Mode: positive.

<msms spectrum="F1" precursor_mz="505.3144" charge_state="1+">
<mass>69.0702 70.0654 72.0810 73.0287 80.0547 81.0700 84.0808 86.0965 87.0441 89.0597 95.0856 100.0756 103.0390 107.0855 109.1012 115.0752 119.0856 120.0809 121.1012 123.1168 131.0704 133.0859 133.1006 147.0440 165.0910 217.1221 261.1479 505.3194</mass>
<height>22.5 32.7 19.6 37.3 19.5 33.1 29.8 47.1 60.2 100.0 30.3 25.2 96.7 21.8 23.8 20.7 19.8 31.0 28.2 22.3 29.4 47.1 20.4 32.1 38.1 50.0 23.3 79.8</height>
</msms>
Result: Fragments with one fitting formula: 133.0859 C6H13O3+, 103.0390 C4H7O3+, 89.0597 C4H9O2+, 87.0441 C4H7O2+, 86.0965 C5H12N+, 81.0700 C6H9+, 73.0287 C3H5O2+, 70.0654 C4H8N+. No formula scored well. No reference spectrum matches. Eluted at 263 s.

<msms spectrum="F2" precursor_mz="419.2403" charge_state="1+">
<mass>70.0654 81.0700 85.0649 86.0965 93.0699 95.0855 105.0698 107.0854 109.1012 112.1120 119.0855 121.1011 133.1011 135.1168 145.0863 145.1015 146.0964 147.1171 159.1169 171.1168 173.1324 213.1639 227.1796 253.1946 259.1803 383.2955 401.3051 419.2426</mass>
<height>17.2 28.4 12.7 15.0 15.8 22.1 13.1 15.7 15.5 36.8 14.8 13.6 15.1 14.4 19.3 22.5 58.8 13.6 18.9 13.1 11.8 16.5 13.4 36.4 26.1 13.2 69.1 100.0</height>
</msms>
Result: Fragments with one fitting formula: 159.1169 C12H15+, 146.0964 C10H12N+, 145.1015 C11H13+, 145.0863 C7H13O3+, 112.1120 C7H14N+, 95.0855 C7H11+, 81.0700 C6H9+, 70.0654 C4H8N+. No formula scored well. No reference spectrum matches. Eluted at 263 s.

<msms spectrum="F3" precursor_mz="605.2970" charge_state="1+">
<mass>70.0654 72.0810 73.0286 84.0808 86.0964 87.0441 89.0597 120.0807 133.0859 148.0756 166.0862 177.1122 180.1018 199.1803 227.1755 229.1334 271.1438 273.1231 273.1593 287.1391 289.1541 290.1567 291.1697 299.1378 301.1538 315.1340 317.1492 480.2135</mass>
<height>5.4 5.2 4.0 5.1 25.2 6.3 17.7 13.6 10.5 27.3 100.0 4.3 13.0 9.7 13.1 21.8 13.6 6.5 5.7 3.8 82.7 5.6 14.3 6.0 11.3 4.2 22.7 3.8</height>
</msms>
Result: Ion C33H41N4O7+, likely [M+H]+ of C33H40N4O7; structure open. This scan alone may not settle the call. Eluted at 259 s.

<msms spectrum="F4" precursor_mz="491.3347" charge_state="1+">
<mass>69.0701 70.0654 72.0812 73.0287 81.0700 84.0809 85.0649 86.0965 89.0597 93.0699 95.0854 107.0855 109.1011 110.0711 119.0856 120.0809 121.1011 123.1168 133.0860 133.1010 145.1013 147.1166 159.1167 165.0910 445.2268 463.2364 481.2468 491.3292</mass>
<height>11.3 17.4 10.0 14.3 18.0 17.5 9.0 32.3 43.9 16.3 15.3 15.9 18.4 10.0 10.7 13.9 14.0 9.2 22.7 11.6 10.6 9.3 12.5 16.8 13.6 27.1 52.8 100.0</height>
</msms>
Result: Fragments with one fitting formula: 133.0860 C6H13O3+, 109.1011 C8H13+, 93.0699 C7H9+, 89.0597 C4H9O2+, 86.0965 C5H12N+, 84.0809 C5H10N+, 81.0700 C6H9+, 70.0654 C4H8N+. No formula scored well. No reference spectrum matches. Eluted at 260 s.

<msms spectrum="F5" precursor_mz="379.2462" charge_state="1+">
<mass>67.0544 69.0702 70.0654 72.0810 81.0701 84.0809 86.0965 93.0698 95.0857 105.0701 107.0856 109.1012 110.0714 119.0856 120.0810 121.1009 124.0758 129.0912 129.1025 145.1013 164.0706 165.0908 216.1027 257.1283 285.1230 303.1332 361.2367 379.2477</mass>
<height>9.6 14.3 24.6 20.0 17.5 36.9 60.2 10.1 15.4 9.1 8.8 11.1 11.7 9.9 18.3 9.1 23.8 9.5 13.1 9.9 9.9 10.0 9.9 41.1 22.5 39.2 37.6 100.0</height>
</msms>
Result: Precursor loses H2O to 361.2367. Fragments with one fitting formula: 124.0758 C7H10NO+, 120.0810 C8H10N+, 95.0857 C7H11+, 86.0965 C5H12N+, 84.0809 C5H10N+, 81.0701 C6H9+, 72.0810 C4H10N+, 70.0654 C4H8N+. No formula scored well. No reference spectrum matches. Eluted at 258 s.

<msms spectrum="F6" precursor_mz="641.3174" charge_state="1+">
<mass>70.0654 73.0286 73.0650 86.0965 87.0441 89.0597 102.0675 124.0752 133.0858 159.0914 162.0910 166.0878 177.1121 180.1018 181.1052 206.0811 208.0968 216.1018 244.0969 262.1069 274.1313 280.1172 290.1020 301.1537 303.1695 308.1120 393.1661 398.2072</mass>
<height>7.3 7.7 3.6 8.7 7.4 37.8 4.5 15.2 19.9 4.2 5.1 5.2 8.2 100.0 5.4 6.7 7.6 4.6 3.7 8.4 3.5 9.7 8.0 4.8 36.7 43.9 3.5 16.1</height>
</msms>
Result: Fragments with one fitting formula: 133.0858 C6H13O3+, 89.0597 C4H9O2+, 87.0441 C4H7O2+, 86.0965 C5H12N+, 73.0286 C3H5O2+, 70.0654 C4H8N+. No formula scored well. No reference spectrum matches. Eluted at 262 s.

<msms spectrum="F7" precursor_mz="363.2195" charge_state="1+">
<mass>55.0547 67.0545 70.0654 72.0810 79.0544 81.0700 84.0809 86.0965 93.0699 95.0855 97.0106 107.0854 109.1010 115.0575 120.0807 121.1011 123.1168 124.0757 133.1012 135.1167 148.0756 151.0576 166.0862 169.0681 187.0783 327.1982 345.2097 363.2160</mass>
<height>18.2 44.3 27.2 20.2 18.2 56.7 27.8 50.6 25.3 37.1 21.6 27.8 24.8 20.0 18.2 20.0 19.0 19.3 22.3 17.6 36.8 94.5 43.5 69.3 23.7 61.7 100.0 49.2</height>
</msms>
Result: Precursor loses H2O to 345.2097, 2 H2O to 327.1982. Fragments with one fitting formula: 107.0854 C8H11+, 95.0855 C7H11+, 93.0699 C7H9+, 86.0965 C5H12N+, 84.0809 C5H10N+, 81.0700 C6H9+, 70.0654 C4H8N+, 67.0545 C5H7+. No formula scored well. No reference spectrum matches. Eluted at 260 s.

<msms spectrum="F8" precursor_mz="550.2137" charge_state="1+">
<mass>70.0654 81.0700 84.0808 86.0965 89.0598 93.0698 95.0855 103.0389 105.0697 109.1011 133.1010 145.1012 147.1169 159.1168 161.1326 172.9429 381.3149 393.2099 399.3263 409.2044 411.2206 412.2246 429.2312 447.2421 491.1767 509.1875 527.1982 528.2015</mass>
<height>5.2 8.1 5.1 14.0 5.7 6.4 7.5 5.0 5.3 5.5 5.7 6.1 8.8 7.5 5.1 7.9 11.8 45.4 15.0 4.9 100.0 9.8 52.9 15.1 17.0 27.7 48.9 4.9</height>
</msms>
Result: Fragments with one fitting formula: 159.1168 C12H15+, 147.1169 C11H15+, 145.1012 C11H13+, 95.0855 C7H11+, 93.0698 C7H9+, 89.0598 C4H9O2+, 86.0965 C5H12N+, 81.0700 C6H9+. No formula scored well. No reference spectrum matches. Eluted at 263 s.

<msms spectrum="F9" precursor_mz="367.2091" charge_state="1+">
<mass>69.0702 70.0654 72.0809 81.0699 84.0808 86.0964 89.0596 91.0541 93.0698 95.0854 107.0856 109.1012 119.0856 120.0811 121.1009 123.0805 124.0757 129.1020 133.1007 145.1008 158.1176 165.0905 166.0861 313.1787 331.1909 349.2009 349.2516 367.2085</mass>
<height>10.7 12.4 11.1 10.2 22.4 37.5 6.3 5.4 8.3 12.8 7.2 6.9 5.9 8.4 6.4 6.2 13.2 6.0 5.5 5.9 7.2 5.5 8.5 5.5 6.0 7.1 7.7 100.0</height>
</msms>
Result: Precursor loses 3 H2O to 313.1787. Fragments with one fitting formula: 124.0757 C7H10NO+, 95.0854 C7H11+, 86.0964 C5H12N+, 84.0808 C5H10N+, 81.0699 C6H9+, 72.0809 C4H10N+, 70.0654 C4H8N+, 69.0702 C5H9+. Tentative formulas, best first: C15H31N2O8+ (88% of fragment height). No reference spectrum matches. Eluted at 261 s.

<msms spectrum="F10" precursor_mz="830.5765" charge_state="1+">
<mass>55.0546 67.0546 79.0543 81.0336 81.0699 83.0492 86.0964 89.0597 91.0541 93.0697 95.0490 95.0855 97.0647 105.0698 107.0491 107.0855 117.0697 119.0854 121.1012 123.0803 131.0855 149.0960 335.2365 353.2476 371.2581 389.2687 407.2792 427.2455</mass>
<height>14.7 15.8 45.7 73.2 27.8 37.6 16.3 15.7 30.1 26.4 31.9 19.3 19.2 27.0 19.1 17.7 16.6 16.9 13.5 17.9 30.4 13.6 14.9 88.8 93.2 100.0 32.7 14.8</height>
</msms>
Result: Best ion formula, uncertain: C48H80NO10+. Another ion of the same compound would help confirm this. Eluted at 262 s.

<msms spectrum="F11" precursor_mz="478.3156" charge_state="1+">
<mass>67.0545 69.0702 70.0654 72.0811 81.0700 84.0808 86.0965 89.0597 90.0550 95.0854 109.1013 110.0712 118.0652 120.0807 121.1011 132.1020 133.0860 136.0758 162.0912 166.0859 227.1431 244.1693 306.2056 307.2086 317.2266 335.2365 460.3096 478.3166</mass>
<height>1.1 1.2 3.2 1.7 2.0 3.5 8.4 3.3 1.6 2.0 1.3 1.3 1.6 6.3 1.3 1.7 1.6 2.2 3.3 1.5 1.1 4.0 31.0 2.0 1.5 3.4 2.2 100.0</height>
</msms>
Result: Fragment formulas: 306.2056 C18H28NO3+, 86.0965 C5H12N+. Best ion formula, uncertain: C27H44NO6+. Eluted at 258 s.

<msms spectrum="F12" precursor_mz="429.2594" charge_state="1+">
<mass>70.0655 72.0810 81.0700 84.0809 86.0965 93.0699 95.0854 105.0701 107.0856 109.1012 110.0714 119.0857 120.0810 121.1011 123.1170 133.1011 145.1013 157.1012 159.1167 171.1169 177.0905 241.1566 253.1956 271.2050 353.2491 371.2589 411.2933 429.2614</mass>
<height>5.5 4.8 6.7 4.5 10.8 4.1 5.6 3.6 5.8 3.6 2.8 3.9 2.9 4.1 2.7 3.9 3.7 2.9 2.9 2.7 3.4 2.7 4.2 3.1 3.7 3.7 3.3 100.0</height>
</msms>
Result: Fragments with one fitting formula: 107.0856 C8H11+, 95.0854 C7H11+, 93.0699 C7H9+, 86.0965 C5H12N+, 84.0809 C5H10N+, 81.0700 C6H9+, 72.0810 C4H10N+, 70.0655 C4H8N+. Tentative formulas, best first: C21H37N2O7+ (87% of fragment height). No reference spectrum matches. Eluted at 261 s.

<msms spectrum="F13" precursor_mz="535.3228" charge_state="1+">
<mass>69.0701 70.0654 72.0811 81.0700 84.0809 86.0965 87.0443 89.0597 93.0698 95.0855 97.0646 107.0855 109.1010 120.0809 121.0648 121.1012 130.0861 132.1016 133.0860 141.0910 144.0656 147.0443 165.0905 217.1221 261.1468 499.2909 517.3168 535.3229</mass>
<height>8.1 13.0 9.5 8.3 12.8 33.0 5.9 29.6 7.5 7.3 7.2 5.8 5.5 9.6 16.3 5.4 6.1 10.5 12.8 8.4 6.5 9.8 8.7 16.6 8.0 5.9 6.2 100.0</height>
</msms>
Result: Fragments with one fitting formula: 133.0860 C6H13O3+, 121.0648 C8H9O+, 120.0809 C8H10N+, 89.0597 C4H9O2+, 86.0965 C5H12N+, 84.0809 C5H10N+, 72.0811 C4H10N+, 70.0654 C4H8N+. Tentative formulas, best first: C25H47N2O10+ (96% of fragment height). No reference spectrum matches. Eluted at 261 s.

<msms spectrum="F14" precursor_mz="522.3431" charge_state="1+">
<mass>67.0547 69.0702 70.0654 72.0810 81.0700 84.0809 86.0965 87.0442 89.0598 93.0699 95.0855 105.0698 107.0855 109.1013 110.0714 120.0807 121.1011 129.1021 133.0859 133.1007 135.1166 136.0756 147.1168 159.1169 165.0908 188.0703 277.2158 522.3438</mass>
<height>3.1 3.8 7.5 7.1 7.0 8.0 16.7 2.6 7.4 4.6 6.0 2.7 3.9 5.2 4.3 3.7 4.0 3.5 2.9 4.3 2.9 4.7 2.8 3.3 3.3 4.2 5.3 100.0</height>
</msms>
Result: Best ion formula, uncertain: C29H48NO7+. This scan alone may not settle the call. Eluted at 259 s.

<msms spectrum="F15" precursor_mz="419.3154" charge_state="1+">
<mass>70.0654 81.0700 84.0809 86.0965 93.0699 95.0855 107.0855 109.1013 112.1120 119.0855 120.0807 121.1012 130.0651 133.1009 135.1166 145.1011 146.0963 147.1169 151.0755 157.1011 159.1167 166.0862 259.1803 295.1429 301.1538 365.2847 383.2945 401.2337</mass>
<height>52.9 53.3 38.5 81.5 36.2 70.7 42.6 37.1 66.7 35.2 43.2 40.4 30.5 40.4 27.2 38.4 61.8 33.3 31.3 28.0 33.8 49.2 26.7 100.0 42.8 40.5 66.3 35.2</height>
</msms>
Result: Precursor loses 2 H2O to 383.2945, 3 H2O to 365.2847. Fragments with one fitting formula: 146.0963 C10H12N+, 120.0807 C8H10N+, 112.1120 C7H14N+, 107.0855 C8H11+, 95.0855 C7H11+, 86.0965 C5H12N+, 81.0700 C6H9+, 70.0654 C4H8N+. No formula scored well. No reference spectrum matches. Eluted at 261 s.

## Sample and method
Species: Homo sapiens
Instrument: Q Exactive
Study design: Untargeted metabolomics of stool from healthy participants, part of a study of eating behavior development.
Method: C18 RP-UHPLC, Q Exactive, positive mode
Clinical group: healthy
Material: stool
Extract: ethanol-water (9:1)
Study: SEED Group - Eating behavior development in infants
Keywords: Metabolomics
